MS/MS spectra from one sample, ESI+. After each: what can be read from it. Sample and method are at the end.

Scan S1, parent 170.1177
55.0548	100	C4H7+
56.0500	53	C3H6N+
56.0626	28
57.0704	11	C4H9+
69.0703	11	C5H9+
70.0655	12	C4H8N+
72.0447	28	C3H6NO+ loss of C6H10O
81.0701	34	C6H9+ loss of C3H7NO2
83.0494	34	C5H7O+ loss of C4H9NO
83.0858	24	C6H11+ loss of C3H5NO2
84.0445	26	C4H6NO+ loss of C5H10O
86.0602	30	C4H8NO+ loss of C5H8O
88.9527	20
89.0711	43
96.0934	12
100.1121	36	C6H14N+ loss of C3H2O2
107.0857	60	C8H11+ loss of CH5NO2
109.1013	13	C8H13+ loss of CH3NO2
123.1170	47
125.0964	21	C8H13O+ loss of CH3NO
125.1075	10
170.1172	22	C9H16NO2+ precursor
Assignment: Ion C9H16NO2+, likely [M+H]+ of C9H15NO2; structure open. Confidence 0.81. Observed at 3.9 min.
Ranked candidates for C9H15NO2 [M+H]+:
  CC(C)=CCCC(C)=C[N+](=O)[O-] (in silico), p=0.11
  other, p=0.89

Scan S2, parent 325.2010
57.0704	10	C4H9+
111.0442	5	C6H7O2+
115.0391	3
153.0548	8	C8H9O3+
181.0497	5	C9H9O4+
181.1224	3
191.1068	5	C12H15O2+
193.1588	3
209.1176	100	C12H17O3+
210.1208	6
219.1021	3
237.1124	88	C13H17O4+ loss of C5H12O
238.1157	6
251.1281	3
269.1384	19	C14H21O5+ loss of C4H8
293.1745	7	C17H25O4+ loss of CH4O
325.2013	5	C18H29O5+ precursor
Assignment: Ion C18H29O5+, likely [M+H]+ of C18H28O5; structure open. Confidence 0.83. Observed at 4.2 min.

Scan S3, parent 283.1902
57.0704	100	C4H9+
69.0704	15	C5H9+
81.0700	24	C6H9+
89.0597	20
95.0856	31	C7H11+
99.0807	15	C6H11O+
107.0857	18	C8H11+
109.1014	38	C8H13+
111.0441	19	C6H7O2+
121.1013	19	C9H13+
123.1169	17	C9H15+
134.0682	12
135.1171	13	C10H15+
139.1120	34	C9H15O+
149.1325	13	C11H17+
167.1070	45	C10H15O2+
181.1228	57	C11H17O2+
197.1541	17	C12H21O2+ loss of C4H6O2
209.1176	64	C12H17O3+ loss of C4H10O
227.1281	14	C12H19O4+ loss of C4H8
243.1789	17
283.1916	26	C16H27O4+ precursor
Assignment: Ion C16H27O4+, likely [M+H]+ of C16H26O4; structure open. This scan alone may not settle the call. Confidence 0.80. Observed at 4.1 min.

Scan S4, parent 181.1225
56.9653	7
57.0704	7	C4H9+
69.0702	6	C5H9+
81.0701	3	C6H9+
83.0859	3	C6H11+ loss of C5H6O2
93.0704	10	C7H9+ loss of C4H8O2
95.0856	8	C7H11+ loss of C4H6O2
107.0856	13	C8H11+ loss of C3H6O2
109.1012	6	C8H13+ loss of C3H4O2
111.0806	8	C7H11O+ loss of C4H6O
111.9684	9
116.9722	13
121.1013	9	C9H13+ loss of C2H4O2
123.0806	9	C8H11O+ loss of C3H6O
129.9794	3
135.0802	7	C9H11O+ loss of C2H6O
135.1168	15	C10H15+ loss of CH2O2
139.9883	6
153.1277	15	C10H17O+ loss of CO
163.1118	3	C11H15O+ loss of H2O
163.1487	3
181.1224	100	C11H17O2+ precursor
Assignment: Ion C11H17O2+, likely [M+H]+ of C11H16O2; structure open. Confidence 0.84. Observed at 4.1 min.

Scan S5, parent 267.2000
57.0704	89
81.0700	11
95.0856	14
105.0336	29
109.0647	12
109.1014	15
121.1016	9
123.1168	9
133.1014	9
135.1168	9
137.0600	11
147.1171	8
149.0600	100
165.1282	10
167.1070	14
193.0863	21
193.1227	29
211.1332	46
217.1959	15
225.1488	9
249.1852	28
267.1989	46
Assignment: Small ions: 57.0704 C4H9+. Observed at 4.1 min.

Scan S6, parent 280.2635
57.0704	52	C4H9+
67.0546	18	C5H7+
69.0703	35	C5H9+
71.0857	20	C5H11+
81.0701	48	C6H9+
83.0857	32	C6H11+
95.0856	70	C7H11+
97.1014	27	C7H13+
107.0856	29	C8H11+
109.1013	59	C8H13+
119.0860	21	C9H11+
121.1016	33	C9H13+
123.1170	33	C9H15+
133.0650	24
135.1175	23	C10H15+
149.1326	22	C11H17+
161.1328	23
175.1483	20
179.1069	100
221.1535	24
231.2107	39	C17H27+ loss of CH7NO
263.1644	20
Assignment: Tentative composition C18H34NO+. Confidence 0.85. Observed at 4.1 min.

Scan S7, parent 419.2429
57.0704	63	C4H9+
119.0857	4	C9H11+
215.1073	8	C14H15O2+
225.0917	6	C15H13O2+
233.0452	5	C12H9O5+
243.1019	21	C15H15O3+
247.0968	7	C14H15O4+
261.1124	19	C15H17O4+
271.0966	53
271.1692	7	C18H23O2+
272.1001	5
285.1121	4
289.1070	14	C16H17O5+
299.1639	25	C19H23O3+
303.1586	11	C18H23O4+
317.1750	5	C19H25O4+
319.1548	6	C18H23O5+
327.1593	100
328.1623	10
345.1704	88	C20H25O5+ loss of C4H10O
346.1733	9
375.2178	5	C22H31O5+ loss of C2H4O
Assignment: Ion C24H35O6+, likely [M+H]+ of C24H34O6; structure open. Confidence 0.85. Observed at 4.2 min.

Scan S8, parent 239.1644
57.0704	38	C4H9+
58.0739	2
81.0702	3
83.0857	4	C6H11+
89.0598	5
95.0857	3
99.0805	2
109.0648	3
109.1012	4
113.0962	14	C7H13O+
127.0755	100	C7H11O2+
128.0789	4
137.0965	3
182.1261	4
239.1653	8	C14H23O3+ precursor
Assignment: Ion C14H23O3+, likely [M+H]+ of C14H22O3; structure open. Confidence 0.82. Observed at 4.0 min.

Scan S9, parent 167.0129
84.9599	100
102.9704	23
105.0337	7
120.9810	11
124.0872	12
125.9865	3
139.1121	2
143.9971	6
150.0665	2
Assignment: Probably not a sample metabolite as such: calcium adduct ion, CaC5H7N2O2+. Confidence 0.89. Observed at 4.0 min.

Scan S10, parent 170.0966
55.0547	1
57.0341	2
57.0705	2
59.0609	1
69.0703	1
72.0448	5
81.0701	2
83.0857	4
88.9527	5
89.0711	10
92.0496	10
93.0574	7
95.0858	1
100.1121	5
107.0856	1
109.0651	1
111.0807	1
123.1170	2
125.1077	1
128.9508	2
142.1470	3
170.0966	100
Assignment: The ion is C12H12N+. Observed at 4.0 min.

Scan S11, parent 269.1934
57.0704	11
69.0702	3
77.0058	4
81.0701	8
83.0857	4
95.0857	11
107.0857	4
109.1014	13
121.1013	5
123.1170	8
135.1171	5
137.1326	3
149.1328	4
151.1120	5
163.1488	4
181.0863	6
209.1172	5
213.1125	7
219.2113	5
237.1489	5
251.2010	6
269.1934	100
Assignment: Small ions: 163.1488 C12H19+, 151.1120 C10H15O+, 149.1328 C11H17+, 137.1326 C10H17+, 135.1171 C10H15+, 123.1170 C9H15+, 121.1013 C9H13+, 109.1014 C8H13+, 107.0857 C8H11+, 95.0857 C7H11+, 83.0857 C6H11+, 81.0701 C6H9+, 69.0702 C5H9+, 57.0704 C4H9+. Formula candidates: C16H29OS+ (76% of fragment height). Observed at 4.2 min.

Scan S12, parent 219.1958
55.0548	35	C4H7+
57.0704	73	C4H9+ (*CCCC)
59.0497	3
69.0704	2
71.0858	12	C5H11+
79.0215	3
81.0700	3
83.0859	14	C6H11+
85.1014	6	C6H13+
87.0441	3
89.0599	100
93.0370	6
101.0962	35	C6H13O+ (*CCOCCCC)
107.0705	19	C4H11O3+
145.1226	7	C8H17O2+ (*CCOCCOCCCC)
163.0761	2
163.1334	8	C8H19O3+ (*OCCOCCOCCCC)
173.1324	2
177.0904	4
201.1277	6
201.1640	3
205.1223	7
Assignment: [M+H]+ of C12H26O3, probably 1-[2-(2-butoxyethoxy)ethoxy]butane, CCCCOCCOCCOCCCC. Class: Organooxygen compounds. Confidence 0.70. Observed at 4.1 min.
Ranked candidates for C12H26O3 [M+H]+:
  1-[2-(2-butoxyethoxy)ethoxy]butane, CCCCOCCOCCOCCCC, p=0.70
  other, p=0.30

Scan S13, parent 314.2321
57.0704	100	C4H9+
58.0738	2
59.0609	5
69.0704	6	C5H9+
80.9482	5
95.0855	6	C7H11+
97.0651	2
107.0858	3
109.1015	5	C8H13+
121.1015	5	C9H13+
137.0964	2
149.1328	2
153.0911	37	C9H13O2+
195.1377	13	C12H19O2+
233.0605	8
237.1498	2
251.1650	6	C15H23O3+ loss of C2H9NO
269.1960	32
270.1996	2
272.2018	5
297.1698	8
314.2343	12	C17H32NO4+ precursor
Assignment: Ion C17H32NO4+, likely [M+NH4]+ of C17H28O4; structure open. Confidence 0.84. Observed at 4.0 min.

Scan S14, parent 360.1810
55.0547	5	C4H7+
57.0705	44	C4H9+
74.0967	8	C4H12N+
80.9480	11
81.0701	11	C6H9+
83.0860	12	C6H11+
97.0653	6	C6H9O+
97.1015	22	C7H13+
99.0812	7	C6H11O+
101.0710	6
106.0496	5	C3H8NO3+
109.1020	6	C8H13+
111.0806	7	C7H11O+
125.0960	11	C8H13O+
149.0600	100	C9H9O2+
157.1008	6	C12H13+
189.1122	7	C9H17O4+
193.1228	18	C12H17O2+
211.1336	33	C12H19O3+
290.2141	6
293.2119	21
360.1838	8	C20H26NO5+ precursor
Assignment: Tentative composition C20H26NO5+. Confidence 0.81. Observed at 4.0 min.

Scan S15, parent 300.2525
55.0548	6	C4H7+
57.0704	100	C4H9+
67.0547	11	C5H7+
69.0703	18	C5H9+
71.0859	21	C5H11+
81.0702	26	C6H9+
83.0858	20	C6H11+
85.1014	8	C6H13+
95.0857	24	C7H11+
97.1013	17	C7H13+
107.0857	8	C8H11+
109.1012	17	C8H13+
111.1170	7	C8H15+
121.1012	8	C9H13+
123.1170	14	C9H15+
135.1170	7	C10H15+
137.1324	6	C10H17+
141.1279	9	C9H17O+
155.1435	10	C10H19O+
181.1226	65
255.1780	10
265.2164	8	C17H29O2+ loss of H2O + NH3
Assignment: Tentative composition C17H34NO3+. Confidence 0.82. Observed at 4.1 min.

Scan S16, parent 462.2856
57.0704	76	C4H9+
95.0857	8	C7H11+
109.1014	19	C8H13+
111.0808	5	C7H11O+
119.0860	6	C9H11+
125.0966	5	C8H13O+
139.0756	11	C8H11O2+
149.1328	11	C11H17+
151.1482	13	C11H19+
167.1434	12	C11H19O+
195.1383	45	C12H19O2+
257.0814	8
295.1689	39
296.1726	5
313.1431	58
314.1454	6
315.1591	12	C19H23O4+
381.2428	71	C25H33O3+ loss of CH7NO3
382.2477	8
399.2163	100	C24H31O5+ loss of C2H9NO
400.2188	12
462.2853	13	C26H40NO6+ precursor
Assignment: Ion C26H40NO6+, likely [M+NH4]+ of C26H36O6; structure open. Confidence 0.86. Observed at 4.2 min.

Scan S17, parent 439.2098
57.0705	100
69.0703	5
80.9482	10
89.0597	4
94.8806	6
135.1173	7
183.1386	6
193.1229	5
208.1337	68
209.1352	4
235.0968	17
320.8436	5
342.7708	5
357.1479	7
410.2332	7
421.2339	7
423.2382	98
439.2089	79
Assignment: Tentative composition C24H32NaO6+. This scan alone may not settle the call. Observed at 4.2 min.

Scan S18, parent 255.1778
57.0704	10	C4H9+
67.0547	3	C5H7+
77.0059	3	C2H5OS+
81.0701	8	C6H9+
83.0856	3	C6H11+
93.0700	3	C7H9+
95.0856	11	C7H11+
97.1015	2	C7H13+
107.0857	4	C8H11+
109.1014	12	C8H13+
121.1012	5	C9H13+
123.1169	7	C9H15+
135.1170	6	C10H15+
149.1328	6	C11H17+
163.1486	2	C12H19+ loss of C3H8OS
167.0705	6
195.1383	3
198.1209	2
199.0968	49
200.0997	3
205.1953	7	C15H25+ loss of H2OS
255.1780	100	C15H27OS+ precursor
Assignment: Tentative composition C15H27OS+. This scan alone may not settle the call. Confidence 0.75. Observed at 4.0 min.

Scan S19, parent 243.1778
55.0547	4	C4H7+
57.0704	4	C4H9+
62.0605	4
62.9904	4	CH3OS+
67.0546	4	C5H7+
69.0703	8	C5H9+
71.0859	3	C5H11+
77.0059	10	C2H5OS+
81.0701	11	C6H9+
83.0857	8	C6H11+
91.0213	4	C3H7OS+
95.0857	15	C7H11+
97.1014	10	C7H13+
105.0375	2	C4H9OS+
109.1014	12	C8H13+
111.1170	7	C8H15+
119.0526	2	C5H11OS+
123.1171	10	C9H15+
137.1328	6	C10H17+
193.1954	3	C14H25+ loss of H2OS
202.0868	3
243.1780	100	C14H27OS+ precursor
Assignment: Ion C14H27OS+, likely [M+H]+ of C14H26OS; structure open. This scan alone may not settle the call. Confidence 0.73. Observed at 4.0 min.

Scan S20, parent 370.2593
57.0704	11	C4H9+
59.0609	4
80.9482	3
83.0494	17	C5H7O+
95.0856	4
99.0806	8	C6H11O+
101.0712	10
181.0497	4	C9H9O4+
191.1074	4
209.1177	68	C12H17O3+
210.1216	5
237.1126	100
238.1149	7
251.1270	3
269.1383	43	C14H21O5+
270.1414	4
293.1750	23	C17H25O4+ loss of C3H11NO
313.1205	12
314.1234	6
325.2011	50	C18H29O5+ loss of C2H7N
326.2050	4
Assignment: Tentative composition C20H36NO5+. Confidence 0.60. Observed at 4.2 min.

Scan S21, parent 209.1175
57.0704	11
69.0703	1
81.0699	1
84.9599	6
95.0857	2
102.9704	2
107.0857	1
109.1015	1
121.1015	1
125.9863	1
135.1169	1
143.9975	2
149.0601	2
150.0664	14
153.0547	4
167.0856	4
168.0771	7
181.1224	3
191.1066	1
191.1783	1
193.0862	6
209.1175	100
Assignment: Tentative composition C12H17O3+. Observed at 4.1 min.

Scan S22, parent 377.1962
57.0704	100	C4H9+
58.0737	2
197.0961	2
215.1066	3
243.1019	21	C15H15O3+
244.1046	2
247.1338	4	C15H19O3+
261.1122	59	C15H17O4+
262.1149	5
275.1279	42	C16H19O4+
276.1308	3
277.1050	3
293.1375	3
345.1707	5	C20H25O5+ loss of CH4O
377.1948	21	C21H29O6+ precursor
Assignment: Tentatively C=C1C(=O)OC2C=C(C)CCC=C(C=O)C(OC)C(OC(=O)C(C)CC)C12 or a related isomer (C21H28O6, [M+H]+). Class: Prenol lipids. Confidence 0.57. Observed at 4.1 min.

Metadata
Source given for the study: environmental samples
Acquired on: Q Exactive
Preparation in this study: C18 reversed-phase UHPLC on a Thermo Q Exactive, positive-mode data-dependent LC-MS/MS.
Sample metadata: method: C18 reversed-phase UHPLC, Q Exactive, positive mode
Study: EMP 500 Metabolomics
